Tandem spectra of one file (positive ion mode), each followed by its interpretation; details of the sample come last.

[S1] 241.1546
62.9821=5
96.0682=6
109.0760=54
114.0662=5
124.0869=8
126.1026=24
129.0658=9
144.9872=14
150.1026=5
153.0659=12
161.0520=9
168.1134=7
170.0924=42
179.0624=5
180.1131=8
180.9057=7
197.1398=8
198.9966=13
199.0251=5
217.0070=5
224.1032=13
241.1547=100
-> Best ion formula, uncertain: C12H21N2O3+. This spectrum alone may not be enough to confirm it. Retention 0.3 min.

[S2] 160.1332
55.0547=11 C4H7+ loss of C4H11NO2
59.0496=2
60.0812=31 C3H10N+ loss of C5H8O2
83.0493=13 C5H7O+ loss of C3H11NO
84.0809=2
100.0757=11 C5H10NO+ loss of C3H8O
101.0597=50 C5H9O2+ loss of C3H9N
116.0471=55
117.0505=3
142.0863=2
160.1333=100 precursor
-> Ion formula C8H18NO2+; adduct and structure open. Retention 0.3 min.

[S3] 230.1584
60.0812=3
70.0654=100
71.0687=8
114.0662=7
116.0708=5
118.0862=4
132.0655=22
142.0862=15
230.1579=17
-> Ion formula C11H21N2O3+; adduct and structure open. The selected precursor is its M+1 isotope peak. Retention 0.3 min.

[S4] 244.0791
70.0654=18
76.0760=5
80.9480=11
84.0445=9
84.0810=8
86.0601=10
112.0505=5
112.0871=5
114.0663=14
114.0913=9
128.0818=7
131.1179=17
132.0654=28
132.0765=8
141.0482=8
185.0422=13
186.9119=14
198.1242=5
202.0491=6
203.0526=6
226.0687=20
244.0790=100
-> Likely formula C8H15NO6 ([M+Na]+, ion C8H15NNaO6+). Retention 0.3 min.

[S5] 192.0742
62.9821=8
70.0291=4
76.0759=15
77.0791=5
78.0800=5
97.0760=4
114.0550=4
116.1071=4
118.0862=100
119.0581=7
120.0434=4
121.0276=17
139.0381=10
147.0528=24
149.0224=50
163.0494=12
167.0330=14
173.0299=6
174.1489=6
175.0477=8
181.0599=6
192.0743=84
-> Ion formula C7H11N3NaO2+; adduct and structure open. Retention 0.3 min.

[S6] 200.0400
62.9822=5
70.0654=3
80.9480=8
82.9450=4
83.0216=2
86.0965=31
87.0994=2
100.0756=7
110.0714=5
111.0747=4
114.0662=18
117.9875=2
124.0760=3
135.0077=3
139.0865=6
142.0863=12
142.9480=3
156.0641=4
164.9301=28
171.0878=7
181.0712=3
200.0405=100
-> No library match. No formula scored well. Retention 0.3 min.

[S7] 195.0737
58.0656=6 C3H8N+ loss of C4H4NNaO3
59.0734=3
62.9821=8
76.0759=100 C3H10NO+ loss of C4H2NNaO2
80.9480=10
82.9449=5
86.0600=4
98.0213=17 C2H5NNaO2+ loss of C5H7NO
104.9923=6
105.0005=4
118.0863=10 C5H12NO2+ loss of C2NNaO
119.0897=14
121.0396=34 C6H5N2O+ loss of CH7NaO2
128.9923=6
135.0083=4
136.0481=39
158.0814=5 C7H12NO3+ loss of NNa
176.0918=4
177.0138=3
195.0744=25 precursor
-> Likely formula C7H12N2O3 ([M+Na]+, ion C7H12N2NaO3+). Retention 0.3 min.

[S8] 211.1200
62.9821=4
70.0654=15 C4H8N+ loss of C5H7N3O2
84.0809=7 C5H10N+ loss of C4H5N3O2
86.0601=11 C4H8NO+ loss of C5H7N3O
98.0575=11
109.0760=31 C6H9N2+ loss of C3H6N2O2
114.0547=4 C5H8NO2+ loss of C4H7N3
114.0661=5 C4H8N3O+ loss of C5H7NO
120.0111=5
124.0869=100 C6H10N3+ loss of C3H5NO2
136.0482=9
150.0549=17 C8H8NO2+ loss of CH7N3
152.0320=5
153.0659=5 C7H9N2O2+ loss of C2H6N2
164.9299=6
166.0839=53 C7H10N4O+•
166.0976=48 C8H12N3O+ loss of CH3NO
167.0783=10
168.0031=10
170.0924=45 C7H12N3O2+ loss of C2H3N
194.0423=19
194.0928=12 C9H12N3O2+ loss of NH3
-> Best ion formula, uncertain: C9H15N4O2+. Retention 0.3 min.

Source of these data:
Species: Homo sapiens
Instrument: Q Exactive
Study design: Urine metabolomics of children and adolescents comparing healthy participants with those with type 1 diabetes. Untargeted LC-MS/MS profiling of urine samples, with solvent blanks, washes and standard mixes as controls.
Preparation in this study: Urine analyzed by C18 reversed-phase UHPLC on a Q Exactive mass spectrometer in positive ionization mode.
Method: C18 RP-UHPLC positive mode, Q Exactive
Material: urine
Clinical group: healthy
Data set: SEED Grants - - Urine
Tags: GNPS, Urine, SEED Grants, Metabolomics
Repository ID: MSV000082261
